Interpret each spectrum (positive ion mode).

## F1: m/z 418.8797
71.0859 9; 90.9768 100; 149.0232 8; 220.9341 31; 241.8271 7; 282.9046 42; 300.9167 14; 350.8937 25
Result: Likely inorganic or metal-containing ion. Estimated probability 0.80. Elutes at 3.9 min.

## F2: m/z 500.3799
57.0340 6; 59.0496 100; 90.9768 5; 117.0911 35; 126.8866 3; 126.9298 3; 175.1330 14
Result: Likely PPG (8), CC(O)COC(C)COC(C)COC(C)COC(C)COC(C)COC(C)COC(C)CO (C24H50O9, [M+NH4]+). Class: Organooxygen compounds. Estimated probability 0.72. Elutes at 3.9 min.
Candidates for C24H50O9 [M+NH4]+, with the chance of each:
- 0.72 PPG (8), CC(O)COC(C)COC(C)COC(C)COC(C)COC(C)COC(C)COC(C)CO
- 0.06 CC(O)COC(C)COC(C)COC(C)COCC(C)OCC(C)OCC(C)OCC(C)O
- 0.22 none of these
Peaks:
- 57.0340 = C3H5O+
- 59.0496 = C3H7O+
- 117.0911 = C6H13O2+
- 175.1330 = C9H19O3+

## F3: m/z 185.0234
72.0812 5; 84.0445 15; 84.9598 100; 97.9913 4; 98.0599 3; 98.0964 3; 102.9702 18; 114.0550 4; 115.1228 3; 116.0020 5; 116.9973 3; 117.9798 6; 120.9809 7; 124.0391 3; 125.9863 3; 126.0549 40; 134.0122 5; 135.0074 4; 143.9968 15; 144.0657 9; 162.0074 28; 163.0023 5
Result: Likely calcium adduct ion: CaC5H9N2O3+. Estimated probability 0.68. Elutes at 3.9 min.

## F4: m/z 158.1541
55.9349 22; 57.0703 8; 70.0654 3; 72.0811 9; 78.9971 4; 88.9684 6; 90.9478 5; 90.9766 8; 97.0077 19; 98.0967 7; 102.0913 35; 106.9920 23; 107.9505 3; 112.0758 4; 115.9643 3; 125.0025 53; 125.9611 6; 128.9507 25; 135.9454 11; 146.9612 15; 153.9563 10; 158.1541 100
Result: Ion C9H20NO+, likely [M+H]+ of C9H19NO; structure open. Much of the strong signal is not assigned to this ion. Elutes at 3.9 min.

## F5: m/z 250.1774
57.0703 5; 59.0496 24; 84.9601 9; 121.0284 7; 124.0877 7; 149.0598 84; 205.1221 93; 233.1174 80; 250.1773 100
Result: Tentative composition C13H25NNaO2+. This ion alone may not settle the call. Much of the strong signal is not assigned to this ion. Elutes at 3.9 min.

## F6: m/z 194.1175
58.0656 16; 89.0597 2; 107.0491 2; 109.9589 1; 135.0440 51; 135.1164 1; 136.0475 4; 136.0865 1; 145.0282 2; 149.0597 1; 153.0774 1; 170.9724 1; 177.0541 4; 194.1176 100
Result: [M]+ of C11H16NO2; best candidate, uncertain: (4-carboxyphenyl)methyl-trimethylazanium, C[N+](C)(C)Cc1ccc(C(=O)O)cc1. Estimated probability 0.57. Elutes at 4.0 min.
Candidates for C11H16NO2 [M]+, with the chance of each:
- 0.57 (4-carboxyphenyl)methyl-trimethylazanium, C[N+](C)(C)Cc1ccc(C(=O)O)cc1
- 0.06 (3-carboxyphenyl)methyl-trimethylazanium, C[N+](C)(C)Cc1cccc(C(=O)O)c1
- 0.37 none of these
Peaks:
- 58.0656 = C3H8N+
- 107.0491 = C7H7O+ (C4H9NO lost)
- 135.0440 = C8H7O2+ (C3H9N lost)
- 194.1176 = C11H16NO2+ (precursor)

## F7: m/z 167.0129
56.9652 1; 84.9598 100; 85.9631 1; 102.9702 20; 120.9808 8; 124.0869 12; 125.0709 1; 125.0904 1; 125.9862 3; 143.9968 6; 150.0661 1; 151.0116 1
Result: Likely calcium adduct ion: CaC5H7N2O2+. Estimated probability 0.89. Elutes at 4.0 min.

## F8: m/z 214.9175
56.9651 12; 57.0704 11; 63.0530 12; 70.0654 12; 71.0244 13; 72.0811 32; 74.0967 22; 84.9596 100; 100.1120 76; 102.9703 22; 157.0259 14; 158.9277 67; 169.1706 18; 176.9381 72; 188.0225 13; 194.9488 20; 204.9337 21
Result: Likely inorganic or metal-containing ion. A better scan would help confirm this. Estimated probability 0.78. Elutes at 4.0 min.

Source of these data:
MS platform: Q Exactive
Study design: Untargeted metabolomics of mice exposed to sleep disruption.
Sample metadata: method: C18 reversed-phase UHPLC, positive mode, Q Exactive; run type: blank
Study: ONR MouseStudy
